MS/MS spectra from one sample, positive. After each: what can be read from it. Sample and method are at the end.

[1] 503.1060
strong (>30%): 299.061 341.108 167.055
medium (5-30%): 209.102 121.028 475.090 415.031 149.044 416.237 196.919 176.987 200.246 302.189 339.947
No annotation. Eluted at 21.2 min. Collision energy 25.

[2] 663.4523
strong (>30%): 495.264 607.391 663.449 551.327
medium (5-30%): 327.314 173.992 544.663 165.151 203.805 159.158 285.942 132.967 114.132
Likely Tris(2,4-di-tert-butylphenyl)phosphate, CC(C)(C)c1ccc(OP(=O)(Oc2ccc(C(C)(C)C)cc2C(C)(C)C)Oc2ccc(C(C)(C)C)cc2C(C)(C)C)c(C(C)(C)C)c1 (C42H63O4P, [M+H]+). Eluted at 21.4 min. Collision energy 25.

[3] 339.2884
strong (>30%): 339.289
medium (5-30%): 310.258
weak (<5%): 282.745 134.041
Tentative composition C21H39O3+. This scan alone may not settle the call. Eluted at 21.5 min. Collision energy 25.

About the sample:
Sample origin: Hevea confusa
Mass spectrometer: Thermo LTQ XL
Study design: Latex lipidomes of six Hevea species and varieties were compared to find lipid differences that may underlie latex properties. H. brasiliensis was compared with related Hevea species, using three biological replicates per sample.
Method: positive mode, reversed phase C18
Material: latex
Sample: species: H. confusa; sample source: Latex; chromatography: Reversed phase; CERI L-column3 C18 Metal-Free column (100 x 2mm, 2µm)
Project: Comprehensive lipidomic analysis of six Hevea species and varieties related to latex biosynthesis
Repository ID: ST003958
